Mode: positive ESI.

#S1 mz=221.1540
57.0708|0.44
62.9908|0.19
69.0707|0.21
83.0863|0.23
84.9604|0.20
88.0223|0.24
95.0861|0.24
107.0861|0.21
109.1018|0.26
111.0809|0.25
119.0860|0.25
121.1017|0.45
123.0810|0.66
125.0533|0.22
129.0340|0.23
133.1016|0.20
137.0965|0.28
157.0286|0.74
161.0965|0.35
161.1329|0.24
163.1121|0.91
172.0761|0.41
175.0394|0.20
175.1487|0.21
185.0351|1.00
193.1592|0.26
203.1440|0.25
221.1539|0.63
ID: Precursor loses H2O to 203.1440, CO to 193.1592, CH2O2 to 175.1487, C2H4O2 to 161.1329. Ion formula C14H21O2+; adduct and structure open. Estimated probability 1.00. It comes off at 15.5 min.

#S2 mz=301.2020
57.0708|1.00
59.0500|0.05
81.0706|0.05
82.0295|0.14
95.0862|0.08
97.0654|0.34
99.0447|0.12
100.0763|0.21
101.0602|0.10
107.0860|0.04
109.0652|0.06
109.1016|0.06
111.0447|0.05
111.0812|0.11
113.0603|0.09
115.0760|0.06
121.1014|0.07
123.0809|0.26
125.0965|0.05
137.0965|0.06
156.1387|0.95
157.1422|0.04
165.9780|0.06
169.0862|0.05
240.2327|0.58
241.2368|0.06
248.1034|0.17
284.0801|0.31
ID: By mass alone: 123.0809 C8H11O+, 100.0763 C5H10NO+, 97.0654 C6H9O+, 82.0295 C4H4NO+, 57.0708 C4H9+. It comes off at 15.5 min.

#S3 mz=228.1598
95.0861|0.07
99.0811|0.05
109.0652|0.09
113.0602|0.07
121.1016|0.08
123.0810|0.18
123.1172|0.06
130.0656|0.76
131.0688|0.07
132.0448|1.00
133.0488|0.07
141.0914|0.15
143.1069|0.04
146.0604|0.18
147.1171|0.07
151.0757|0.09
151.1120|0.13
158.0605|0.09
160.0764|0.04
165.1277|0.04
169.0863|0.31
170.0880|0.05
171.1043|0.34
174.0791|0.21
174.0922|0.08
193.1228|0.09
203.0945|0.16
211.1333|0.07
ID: Precursor loses C3H9N to 169.0863. Tentative composition C12H22NO3+. It comes off at 15.5 min.

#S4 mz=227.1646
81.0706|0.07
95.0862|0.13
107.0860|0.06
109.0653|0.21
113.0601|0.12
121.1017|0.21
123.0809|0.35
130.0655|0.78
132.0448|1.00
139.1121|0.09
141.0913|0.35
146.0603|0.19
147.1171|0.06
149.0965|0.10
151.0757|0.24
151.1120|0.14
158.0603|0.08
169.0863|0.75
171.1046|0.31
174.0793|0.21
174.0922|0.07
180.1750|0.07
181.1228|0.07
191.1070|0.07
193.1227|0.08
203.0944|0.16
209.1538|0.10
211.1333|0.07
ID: Ion formula C13H23O3+; adduct and structure open. It comes off at 15.5 min.

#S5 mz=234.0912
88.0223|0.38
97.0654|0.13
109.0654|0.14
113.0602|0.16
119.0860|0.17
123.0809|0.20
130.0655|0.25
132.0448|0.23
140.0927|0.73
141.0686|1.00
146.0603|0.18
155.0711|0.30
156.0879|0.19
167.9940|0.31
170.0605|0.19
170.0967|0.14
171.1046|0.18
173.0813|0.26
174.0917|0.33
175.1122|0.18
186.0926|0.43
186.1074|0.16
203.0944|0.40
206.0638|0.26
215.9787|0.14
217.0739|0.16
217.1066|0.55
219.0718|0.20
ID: By mass alone: 155.0711 C8H11O3+, 130.0655 C9H8N+, 123.0809 C8H11O+, 119.0860 C9H11+, 113.0602 C6H9O2+. Often a marker: 130.0655 (indole methylene); isomers are possible. It comes off at 15.5 min.

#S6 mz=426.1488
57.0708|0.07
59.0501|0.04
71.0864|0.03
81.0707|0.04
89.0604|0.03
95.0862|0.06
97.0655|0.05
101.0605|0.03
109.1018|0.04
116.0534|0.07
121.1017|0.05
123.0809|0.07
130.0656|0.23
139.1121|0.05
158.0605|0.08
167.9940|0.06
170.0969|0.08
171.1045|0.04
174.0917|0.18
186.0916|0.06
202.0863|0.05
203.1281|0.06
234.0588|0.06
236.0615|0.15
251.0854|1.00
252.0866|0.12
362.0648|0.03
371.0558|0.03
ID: Ion C22H24N3O4S+, likely [M+H]+ of C22H23N3O4S; structure open. Estimated probability 0.81. It comes off at 15.5 min.

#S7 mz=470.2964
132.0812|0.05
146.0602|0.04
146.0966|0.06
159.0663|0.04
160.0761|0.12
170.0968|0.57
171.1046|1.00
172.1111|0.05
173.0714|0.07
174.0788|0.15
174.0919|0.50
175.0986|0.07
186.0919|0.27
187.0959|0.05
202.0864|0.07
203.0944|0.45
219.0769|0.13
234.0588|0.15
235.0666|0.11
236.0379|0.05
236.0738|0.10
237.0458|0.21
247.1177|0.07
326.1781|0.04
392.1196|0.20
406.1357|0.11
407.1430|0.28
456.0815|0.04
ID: By mass alone: 146.0966 C10H12N+, 132.0812 C9H10N+. It comes off at 15.5 min.

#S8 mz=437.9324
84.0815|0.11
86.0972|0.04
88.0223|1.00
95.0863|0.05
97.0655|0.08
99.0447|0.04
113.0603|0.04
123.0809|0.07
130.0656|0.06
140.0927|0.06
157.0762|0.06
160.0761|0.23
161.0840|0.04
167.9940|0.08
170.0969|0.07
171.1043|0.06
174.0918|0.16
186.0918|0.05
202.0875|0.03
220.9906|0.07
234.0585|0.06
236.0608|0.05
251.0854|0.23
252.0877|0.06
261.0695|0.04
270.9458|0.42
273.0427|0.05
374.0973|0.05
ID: By mass alone: 157.0762 C10H9N2+, 130.0656 C9H8N+, 123.0809 C8H11O+, 97.0655 C6H9O+, 84.0815 C5H10N+. It comes off at 15.5 min.

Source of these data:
Source given for the study: environmental samples
Study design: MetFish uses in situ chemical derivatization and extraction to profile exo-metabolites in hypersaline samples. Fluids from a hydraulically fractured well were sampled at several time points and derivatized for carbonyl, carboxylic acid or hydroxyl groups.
Run details: method: amino acid targeted analysis; material: fracking fluid
Dataset: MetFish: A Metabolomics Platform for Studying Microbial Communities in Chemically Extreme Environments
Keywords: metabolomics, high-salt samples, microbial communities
